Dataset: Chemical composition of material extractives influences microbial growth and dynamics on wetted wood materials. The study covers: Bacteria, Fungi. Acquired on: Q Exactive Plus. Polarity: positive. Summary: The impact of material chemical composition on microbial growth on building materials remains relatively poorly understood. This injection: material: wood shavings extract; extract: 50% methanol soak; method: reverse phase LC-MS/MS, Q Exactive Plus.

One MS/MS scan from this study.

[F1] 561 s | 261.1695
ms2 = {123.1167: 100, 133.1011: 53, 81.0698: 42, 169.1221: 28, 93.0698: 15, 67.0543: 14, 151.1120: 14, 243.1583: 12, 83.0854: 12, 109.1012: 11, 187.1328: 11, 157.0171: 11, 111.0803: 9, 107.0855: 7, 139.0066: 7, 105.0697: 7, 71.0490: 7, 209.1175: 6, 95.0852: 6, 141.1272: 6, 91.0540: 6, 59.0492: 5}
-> Probably MG 10:1;O, C13H24O5, as [M+H]+.
Peak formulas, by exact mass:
- 59.0492 C3H7O+
- 67.0543 C5H7+ (loss of C8H18O5)
- 71.0490 C4H7O+ (loss of C9H18O4)
- 81.0698 C6H9+ (loss of C7H16O5)
- 83.0854 C6H11+ (loss of C7H14O5)
- 91.0540 C7H7+ (loss of C6H18O5)
- 93.0698 C7H9+ (loss of C6H16O5)
- 95.0852 C7H11+ (loss of C6H14O5)
- 105.0697 C8H9+ (loss of C5H16O5)
- 107.0855 C8H11+ (loss of C5H14O5)
- 109.1012 C8H13+ (loss of C5H12O5)
- 111.0803 C7H11O+ (loss of C6H14O4)
- 123.1167 C9H15+ (loss of C4H10O5)
- 133.1011 C10H13+ (loss of C3H12O5)
- 141.1272 C9H17O+ (loss of C4H8O4)
- 151.1120 C10H15O+ (loss of C3H10O4)
- 169.1221 C10H17O2+ (loss of C3H8O3)
- 187.1328 C10H19O3+ (loss of C3H6O2)
- 209.1175 C12H17O3+ (loss of CH8O2)
- 243.1583 C13H23O4+ (loss of H2O)
